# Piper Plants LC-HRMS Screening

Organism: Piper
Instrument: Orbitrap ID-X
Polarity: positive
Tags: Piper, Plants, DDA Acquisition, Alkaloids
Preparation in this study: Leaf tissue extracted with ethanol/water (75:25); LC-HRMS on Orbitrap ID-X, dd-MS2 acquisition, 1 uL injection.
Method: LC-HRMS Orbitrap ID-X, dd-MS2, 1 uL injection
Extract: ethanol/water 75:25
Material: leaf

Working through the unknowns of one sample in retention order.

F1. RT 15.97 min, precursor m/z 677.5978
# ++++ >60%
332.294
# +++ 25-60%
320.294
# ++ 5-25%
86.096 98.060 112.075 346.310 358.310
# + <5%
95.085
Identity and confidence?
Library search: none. Formula candidates: C45H77N2O2+, score 0.38. Low-mass fragments fit 112.075 C6H10NO+, 98.060 C5H8NO+, 86.096 C5H12N+.

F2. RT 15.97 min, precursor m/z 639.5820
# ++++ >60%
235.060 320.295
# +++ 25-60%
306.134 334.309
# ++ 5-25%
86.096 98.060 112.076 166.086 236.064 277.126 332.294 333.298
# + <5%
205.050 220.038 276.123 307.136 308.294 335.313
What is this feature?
Best ion formula, uncertain: C42H75N2O2+. Another ion of the same compound would help confirm this.
Annotated peaks: 86.096: C5H12N+; 98.060: C5H8NO+; 112.076: C6H10NO+; 166.086: C9H12NO2+; 308.294: C20H38NO+; 320.295: C21H38NO+; 332.294: C22H38NO+; 334.309: C22H40NO+

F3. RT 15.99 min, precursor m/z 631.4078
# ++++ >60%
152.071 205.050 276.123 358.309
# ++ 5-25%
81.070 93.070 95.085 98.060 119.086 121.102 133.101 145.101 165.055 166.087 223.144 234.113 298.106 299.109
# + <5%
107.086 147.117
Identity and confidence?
Best ion formula, uncertain: C37H56N2NaO5+. Another ion of the same compound would help confirm this.
Annotated peaks: 81.070: C6H9+; 93.070: C7H9+; 95.085: C7H11+; 98.060: C5H8NO+; 107.086: C8H11+; 119.086: C9H11+; 121.102: C9H13+; 133.101: C10H13+; 145.101: C11H13+; 147.117: C11H15+; 152.071: C8H10NO2+; 165.055: C9H9O3+; 166.087: C9H12NO2+; 205.050: C11H9O4+; 223.144: C12H19N2O2+; 234.113: C13H16NO3+; 276.123: C15H18NO4+; 298.106: C15H17NNaO4+; 358.309: C24H40NO+

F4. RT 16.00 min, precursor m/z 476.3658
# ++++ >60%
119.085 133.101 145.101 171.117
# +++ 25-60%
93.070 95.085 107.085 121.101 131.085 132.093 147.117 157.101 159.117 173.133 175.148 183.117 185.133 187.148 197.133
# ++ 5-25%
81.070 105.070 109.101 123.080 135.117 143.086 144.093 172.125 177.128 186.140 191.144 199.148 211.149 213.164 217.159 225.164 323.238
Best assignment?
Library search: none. Formula candidates: C29H51NO2P+, score 0.13. Low-mass fragments fit 173.133 C13H17+, 171.117 C13H15+, 159.117 C12H15+, 157.101 C12H13+, 147.117 C11H15+, 145.101 C11H13+, 143.086 C11H11+, 135.117 C10H15+, 133.101 C10H13+, 131.085 C10H11+, 123.080 C8H11O+, 121.101 C9H13+, 119.085 C9H11+, 109.101 C8H13+, 107.085 C8H11+, 105.070 C8H9+, 95.085 C7H11+, 93.070 C7H9+, 81.070 C6H9+.

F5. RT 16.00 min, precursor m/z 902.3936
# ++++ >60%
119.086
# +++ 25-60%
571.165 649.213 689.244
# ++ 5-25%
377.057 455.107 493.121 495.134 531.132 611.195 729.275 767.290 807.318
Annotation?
Best ion formula, uncertain: C53H62NO8P2+. Another ion of the same compound would help confirm this.
Annotated peaks: 119.086: C9H11+; 377.057: C21H14O5P+; 531.132: C26H29O8P2+; 611.195: C32H37O8P2+; 689.244: C38H43O8P2+; 729.275: C41H47O8P2+; 767.290: C44H49O8P2+; 807.318: C47H53O8P2+ (C6H9N lost)

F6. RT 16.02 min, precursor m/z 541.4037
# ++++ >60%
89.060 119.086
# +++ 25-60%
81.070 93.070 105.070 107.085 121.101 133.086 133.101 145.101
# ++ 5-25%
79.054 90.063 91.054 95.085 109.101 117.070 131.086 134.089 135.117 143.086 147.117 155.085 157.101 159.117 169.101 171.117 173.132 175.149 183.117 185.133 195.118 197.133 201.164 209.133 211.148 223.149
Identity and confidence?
Best ion formula, uncertain: C38H53O2+.
Structure candidates for C38H52O2 [M+H]+, most likely first: CC(C=CC=C(C)C=CC1=C(C)CC(O)CC1(C)C)=CC=CC=C(C)C=CC=C(C)C=CC1CCC(O)C=C1C (13%); CC(C=CC=C(C)C=CC1=C(C)CC(O)CC1C)=CC=CC=C(C)C=CC=C(C)C=CC1=C(C)CC(O)CC1C (11%); CC(C=CC=C(C)C=CC1=CCC(O)CC1(C)C)=CC=CC=C(C)C=CC=C(C)C=CC1C=CC(O)CC1(C)C (5%); CC(C=CC=C(C)C=CC1=C(C)CC(O)C1(C)C)=CC=CC=C(C)C=CC=C(C)C=CC1=C(C)CC(O)C1(C)C (3%); not listed (68%)
Annotated peaks: 79.054: C6H7+; 81.070: C6H9+; 91.054: C7H7+; 93.070: C7H9+; 95.085: C7H11+; 105.070: C8H9+; 107.085: C8H11+; 109.101: C8H13+; 117.070: C9H9+; 119.086: C9H11+; 121.101: C9H13+; 131.086: C10H11+; 133.101: C10H13+; 135.117: C10H15+; 143.086: C11H11+; 145.101: C11H13+; 147.117: C11H15+; 155.085: C12H11+; 157.101: C12H13+; 159.117: C12H15+; 169.101: C13H13+; 171.117: C13H15+; 173.132: C13H17+; 175.149: C13H19+; 183.117: C14H15+; 185.133: C14H17+; 195.118: C15H15+; 197.133: C15H17+; 201.164: C15H21+; 209.133: C16H17+; 211.148: C16H19+

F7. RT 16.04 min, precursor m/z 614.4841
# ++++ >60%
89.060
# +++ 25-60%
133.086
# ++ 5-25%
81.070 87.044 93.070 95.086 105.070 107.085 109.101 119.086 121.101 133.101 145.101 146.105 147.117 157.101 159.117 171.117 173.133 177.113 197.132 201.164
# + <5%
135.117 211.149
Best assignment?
Best ion formula, uncertain: C31H68NO10+.
Structure candidates for C31H64O10 [M+NH4]+, most likely first: CCCCCCCCCCCCCOCCOCCOCCOCCOCCOCCOCCOCCOCCO (19%); not listed (81%)
Annotated peaks: 81.070: C6H9+; 87.044: C4H7O2+; 89.060: C4H9O2+; 93.070: C7H9+; 95.086: C7H11+; 105.070: C8H9+; 107.085: C8H11+; 109.101: C8H13+; 119.086: C9H11+; 121.101: C9H13+; 133.086: C6H13O3+; 133.101: C10H13+; 135.117: C10H15+; 145.101: C11H13+; 147.117: C11H15+; 157.101: C12H13+; 159.117: C12H15+; 171.117: C13H15+; 173.133: C13H17+; 177.113: C8H17O4+; 197.132: C15H17+; 201.164: C15H21+; 211.149: C16H19+

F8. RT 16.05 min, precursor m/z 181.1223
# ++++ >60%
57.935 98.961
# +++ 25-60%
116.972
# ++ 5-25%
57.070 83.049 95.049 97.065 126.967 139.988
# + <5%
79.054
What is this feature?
Best ion formula, uncertain: C11H17O2+. The call may need more than this one scan. Much of the strong signal is not assigned to this ion.

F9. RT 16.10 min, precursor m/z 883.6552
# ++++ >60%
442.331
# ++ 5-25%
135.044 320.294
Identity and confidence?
Likely formula C28H43NO3 ([2M+H]+, ion C56H87N2O6+). Another ion of the same compound would help confirm this.
Annotated peaks: 135.044: C8H7O2+; 320.294: C21H38NO+; 442.331: C28H44NO3+

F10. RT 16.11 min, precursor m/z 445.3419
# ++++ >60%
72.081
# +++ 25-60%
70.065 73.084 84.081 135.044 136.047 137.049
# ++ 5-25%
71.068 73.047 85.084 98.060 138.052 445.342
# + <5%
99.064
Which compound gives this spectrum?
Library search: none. Formula: undetermined. Low-mass fragments fit 98.060 C5H8NO+, 84.081 C5H10N+, 72.081 C4H10N+, 70.065 C4H8N+. Commonly read as 84.081 (lysine or pipecolate immonium), 70.065 (proline immonium), though other structures fit.

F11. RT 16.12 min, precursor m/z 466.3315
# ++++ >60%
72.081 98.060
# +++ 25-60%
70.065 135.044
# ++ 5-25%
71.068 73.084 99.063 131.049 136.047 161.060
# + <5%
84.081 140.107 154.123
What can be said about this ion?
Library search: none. Formula candidates: C30H44NO3+, score 0.39. Low-mass fragments fit 98.060 C5H8NO+, 72.081 C4H10N+, 70.065 C4H8N+. Commonly read as 70.065 (proline immonium), though other structures fit.

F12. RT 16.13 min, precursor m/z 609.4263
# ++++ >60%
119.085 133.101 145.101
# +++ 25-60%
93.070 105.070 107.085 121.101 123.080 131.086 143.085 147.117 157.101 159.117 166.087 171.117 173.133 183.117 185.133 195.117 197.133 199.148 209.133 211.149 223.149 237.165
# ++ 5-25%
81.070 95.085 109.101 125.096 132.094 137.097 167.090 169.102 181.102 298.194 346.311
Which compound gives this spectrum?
Best ion formula, uncertain: C37H57N2O5+. This scan alone may not settle the call.
Annotated peaks: 81.070: C6H9+; 93.070: C7H9+; 95.085: C7H11+; 105.070: C8H9+; 107.085: C8H11+; 109.101: C8H13+; 119.085: C9H11+; 121.101: C9H13+; 123.080: C8H11O+; 125.096: C8H13O+; 131.086: C10H11+; 132.094: C10H12+•; 133.101: C10H13+; 137.097: C9H13O+; 143.085: C11H11+; 145.101: C11H13+; 147.117: C11H15+; 157.101: C12H13+; 159.117: C12H15+; 166.087: C9H12NO2+; 169.102: C13H13+; 171.117: C13H15+; 173.133: C13H17+; 181.102: C14H13+; 183.117: C14H15+; 185.133: C14H17+; 195.117: C15H15+; 197.133: C15H17+; 199.148: C15H19+; 209.133: C16H17+; 211.149: C16H19+; 298.194: C20H26O2+•; 346.311: C23H40NO+

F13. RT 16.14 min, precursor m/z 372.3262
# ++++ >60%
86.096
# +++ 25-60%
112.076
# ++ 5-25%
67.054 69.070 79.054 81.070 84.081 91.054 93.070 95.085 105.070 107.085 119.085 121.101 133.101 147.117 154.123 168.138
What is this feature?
Tentatively the lipid FA 20:4 amide of piperidine (C25H41NO, [M+H]+).
Annotated peaks: 67.054: C5H7+; 69.070: C5H9+; 79.054: C6H7+; 81.070: C6H9+; 84.081: C5H10N+; 86.096: C5H12N+; 91.054: C7H7+; 93.070: C7H9+; 95.085: C7H11+; 105.070: C8H9+; 107.085: C8H11+; 112.076: C6H10NO+; 119.085: C9H11+; 121.101: C9H13+; 133.101: C10H13+; 147.117: C11H15+; 154.123: C9H16NO+; 168.138: C10H18NO+

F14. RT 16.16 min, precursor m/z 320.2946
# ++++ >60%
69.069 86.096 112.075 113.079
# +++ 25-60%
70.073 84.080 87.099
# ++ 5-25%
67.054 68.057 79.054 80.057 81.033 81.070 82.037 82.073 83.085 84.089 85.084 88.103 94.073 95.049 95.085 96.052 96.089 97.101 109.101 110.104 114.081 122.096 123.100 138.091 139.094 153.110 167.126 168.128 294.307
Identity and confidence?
Tentatively the lipid FA 16:2 amide of piperidine (C21H37NO, [M+H]+). This scan alone may not settle the call.
Annotated peaks: 67.054: C5H7+; 69.069: C5H9+; 79.054: C6H7+; 81.033: C5H5O+; 81.070: C6H9+; 83.085: C6H11+; 84.080: C5H10N+; 86.096: C5H12N+; 95.049: C6H7O+; 95.085: C7H11+; 97.101: C7H13+; 109.101: C8H13+; 112.075: C6H10NO+; 122.096: C8H12N+; 138.091: C8H12NO+

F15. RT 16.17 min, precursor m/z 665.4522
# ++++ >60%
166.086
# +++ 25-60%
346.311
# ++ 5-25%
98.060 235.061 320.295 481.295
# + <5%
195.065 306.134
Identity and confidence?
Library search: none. Formula candidates: C40H61N2O6+, score 0.21. Low-mass fragments fit 166.086 C9H12NO2+, 98.060 C5H8NO+.

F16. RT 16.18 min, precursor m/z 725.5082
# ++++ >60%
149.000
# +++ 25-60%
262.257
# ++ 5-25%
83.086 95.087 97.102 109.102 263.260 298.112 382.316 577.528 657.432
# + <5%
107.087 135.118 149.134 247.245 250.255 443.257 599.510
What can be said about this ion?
Tentatively 1-palmitoyl-2-oleoyl-glycero-3-phosphoethanol, CCCCCCCCC=CCCCCCCCC(=O)OC(COC(=O)CCCCCCCCCCCCCCC)COP(=O)(O)OCC or a related isomer (C39H75O8P, [M+Na]+).
Structure candidates for C39H75O8P [M+Na]+, most likely first: 1-palmitoyl-2-oleoyl-glycero-3-phosphoethanol, CCCCCCCCC=CCCCCCCCC(=O)OC(COC(=O)CCCCCCCCCCCCCCC)COP(=O)(O)OCC (16%); CCCCCCCCC=CCCCCCCCC(=O)OCC(COP(=O)(O)OCC)OC(=O)CCCCCCCCCCCCCCC (5%); not listed (79%)
Annotated peaks: 83.086: C6H11+
